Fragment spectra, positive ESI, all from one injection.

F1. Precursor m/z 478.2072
302.175/999 <C18H24NO3+>
303.179/228
304.195/72
123.044/65 <C7H7O2+>
300.162/63
86.098/56
138.092/51 <C8H12NO+>
Tentative composition C24H32NO9+. This scan alone may not settle the call. (p = 0.70). Elutes at 4.1 min.

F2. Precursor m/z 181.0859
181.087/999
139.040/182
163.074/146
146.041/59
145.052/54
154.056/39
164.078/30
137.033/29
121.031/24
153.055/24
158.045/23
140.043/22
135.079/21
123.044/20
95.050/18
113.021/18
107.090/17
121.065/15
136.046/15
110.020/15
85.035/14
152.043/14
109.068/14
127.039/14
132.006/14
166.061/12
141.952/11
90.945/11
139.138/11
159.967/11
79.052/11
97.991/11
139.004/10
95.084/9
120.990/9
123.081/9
Ion formula C10H13O3+; adduct and structure open. Elutes at 4.5 min.

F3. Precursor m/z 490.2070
314.175/999 <C19H24NO3+>
490.208/659 <C25H32NO9+ precursor>
229.087/638
315.180/189
169.065/173 <C12H9O+>
112.075/135 <C6H10NO+>
230.089/79
131.049/76 <C9H7O+>
197.058/73
316.181/69
201.090/59 <C13H13O2+>
163.073/57
164.107/56 <C10H14NO+>
86.095/53
170.073/53
141.070/51 <C11H9+>
Likely formula C25H31NO9 ([M+H]+, ion C25H32NO9+). (p = 0.85). Elutes at 4.2 min.
Candidates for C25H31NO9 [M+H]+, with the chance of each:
COc1cc(C=CC=CC=CC(=O)N2CCCCC2)ccc1OC1OC(C(=O)O)C(O)C(O)C1O (in silico): 15%
none of these: 85%

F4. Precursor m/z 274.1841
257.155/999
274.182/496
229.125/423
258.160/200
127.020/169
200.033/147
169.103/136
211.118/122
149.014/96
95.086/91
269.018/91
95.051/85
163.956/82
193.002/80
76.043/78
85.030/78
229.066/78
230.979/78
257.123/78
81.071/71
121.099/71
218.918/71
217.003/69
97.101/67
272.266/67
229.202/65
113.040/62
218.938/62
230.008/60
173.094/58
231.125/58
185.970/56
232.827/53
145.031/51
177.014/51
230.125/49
Tentative composition C14H28NO2S+. This scan alone may not settle the call. Elutes at 4.6 min.

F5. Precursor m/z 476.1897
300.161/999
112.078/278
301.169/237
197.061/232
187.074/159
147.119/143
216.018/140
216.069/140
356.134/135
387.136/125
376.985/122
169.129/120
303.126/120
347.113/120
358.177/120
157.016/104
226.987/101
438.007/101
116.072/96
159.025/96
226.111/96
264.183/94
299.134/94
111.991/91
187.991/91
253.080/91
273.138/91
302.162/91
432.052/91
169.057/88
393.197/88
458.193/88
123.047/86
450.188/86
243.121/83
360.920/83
Tentative composition C24H30NO9+. This scan alone may not settle the call. Elutes at 4.6 min.

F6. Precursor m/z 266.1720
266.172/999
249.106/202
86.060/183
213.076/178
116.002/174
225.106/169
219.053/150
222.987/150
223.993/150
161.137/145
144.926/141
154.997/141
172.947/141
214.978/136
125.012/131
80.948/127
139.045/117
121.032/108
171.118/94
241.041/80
Tentative composition C13H25NNaO3+. Another ion of the same compound would help confirm this. Some main peaks are unassigned, so the spectrum may be mixed. Elutes at 4.4 min.

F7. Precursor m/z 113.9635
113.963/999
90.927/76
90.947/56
Reads as iron adduct ion (FeC2H4NO+). This scan alone may not settle the call. (p = 0.94). Elutes at 4.1 min.

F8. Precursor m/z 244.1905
226.180/999 <C13H24NO2+ (H2O lost)>
227.184/235
180.178/141
163.148/135 <C12H19+ (CH7NO3 lost)>
81.070/117 <C6H9+>
173.134/79
181.161/77
185.152/58 <C11H21O2+ (C2H5NO lost)>
240.001/58
209.152/53
162.054/47
221.040/47
129.112/46
208.169/42 <C13H22NO+ (2 H2O lost)>
114.092/41 <C6H12NO+>
163.126/41
225.920/41
Tentatively N-Undecanoylglycine, CCCCCCCCCCC(=O)NCC(=O)O or a related isomer (C13H25NO3, [M+H]+). This scan alone may not settle the call. (p = 0.52). Elutes at 4.4 min.
Candidates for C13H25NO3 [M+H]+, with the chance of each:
N-Undecanoylglycine, CCCCCCCCCCC(=O)NCC(=O)O: 40%
none of these: 60%

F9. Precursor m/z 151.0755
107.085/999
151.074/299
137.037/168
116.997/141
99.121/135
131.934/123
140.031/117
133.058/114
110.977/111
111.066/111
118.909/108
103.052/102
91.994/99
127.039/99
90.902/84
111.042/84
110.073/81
Likely formula C9H10O2 ([M+H]+, ion C9H11O2+). Elutes at 4.1 min.

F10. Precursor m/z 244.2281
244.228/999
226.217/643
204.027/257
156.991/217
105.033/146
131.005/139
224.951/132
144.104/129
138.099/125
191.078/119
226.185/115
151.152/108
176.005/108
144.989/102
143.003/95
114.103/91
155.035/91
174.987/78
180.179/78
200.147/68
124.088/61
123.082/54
Tentative composition C14H30NO2+. This scan alone may not settle the call. Elutes at 4.5 min.

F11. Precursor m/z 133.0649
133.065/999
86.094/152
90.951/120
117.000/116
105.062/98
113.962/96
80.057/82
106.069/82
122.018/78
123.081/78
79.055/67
Ion formula C9H9O+; adduct and structure open. This scan alone may not settle the call. Elutes at 4.1 min.

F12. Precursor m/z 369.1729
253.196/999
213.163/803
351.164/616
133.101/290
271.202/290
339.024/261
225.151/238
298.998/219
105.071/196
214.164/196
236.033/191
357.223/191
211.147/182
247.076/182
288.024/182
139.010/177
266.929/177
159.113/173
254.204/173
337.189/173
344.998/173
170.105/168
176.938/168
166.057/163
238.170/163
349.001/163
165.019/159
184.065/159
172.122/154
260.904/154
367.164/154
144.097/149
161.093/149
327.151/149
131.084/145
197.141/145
Ion formula C19H29O5S+; adduct and structure open. Some main peaks are unassigned, so the spectrum may be mixed. Elutes at 4.4 min.

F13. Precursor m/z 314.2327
314.234/999 <C17H32NO4+ precursor>
85.028/318 <C4H5O2+>
255.164/59
153.130/24
144.101/15 <C7H14NO2+>
Ion formula C17H32NO4+; adduct and structure open. This scan alone may not settle the call. (p = 0.94). Elutes at 4.4 min.

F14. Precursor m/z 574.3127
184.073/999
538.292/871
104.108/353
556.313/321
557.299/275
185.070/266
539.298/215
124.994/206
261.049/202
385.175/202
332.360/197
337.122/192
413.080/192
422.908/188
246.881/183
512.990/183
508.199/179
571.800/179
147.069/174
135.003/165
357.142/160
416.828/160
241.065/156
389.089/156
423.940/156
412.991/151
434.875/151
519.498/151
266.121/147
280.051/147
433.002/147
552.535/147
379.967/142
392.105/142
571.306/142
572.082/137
Tentative composition C28H49NO9P+. This scan alone may not settle the call. Some main peaks are unassigned, so the spectrum may be mixed. Elutes at 4.2 min.

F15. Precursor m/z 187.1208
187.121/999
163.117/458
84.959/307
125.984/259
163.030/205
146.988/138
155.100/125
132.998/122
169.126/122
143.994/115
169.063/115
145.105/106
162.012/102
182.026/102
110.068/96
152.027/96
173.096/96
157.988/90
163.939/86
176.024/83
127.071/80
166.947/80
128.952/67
Ion formula C10H16N2Na+; adduct and structure open. Another ion of the same compound would help confirm this. Some main peaks are unassigned, so the spectrum may be mixed. Elutes at 4.5 min.

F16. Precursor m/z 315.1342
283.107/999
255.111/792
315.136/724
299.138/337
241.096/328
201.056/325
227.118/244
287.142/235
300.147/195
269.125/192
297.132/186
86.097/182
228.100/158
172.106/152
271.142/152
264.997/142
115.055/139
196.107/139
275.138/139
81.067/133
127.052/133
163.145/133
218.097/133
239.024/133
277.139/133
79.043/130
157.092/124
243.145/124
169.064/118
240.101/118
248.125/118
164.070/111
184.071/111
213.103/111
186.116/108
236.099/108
Mass differences fit CH4O to 283.107, C2H4O2 to 255.111, C2H5NO2 to 240.101. Formula: undetermined. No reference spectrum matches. Elutes at 4.2 min.

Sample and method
Species: Homo sapiens
Instrument: maXis 4G
Preparation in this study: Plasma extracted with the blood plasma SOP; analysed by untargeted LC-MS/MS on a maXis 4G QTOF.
Material: blood plasma
Clinical group: healthy
Project: Nobel twin study blood plasma
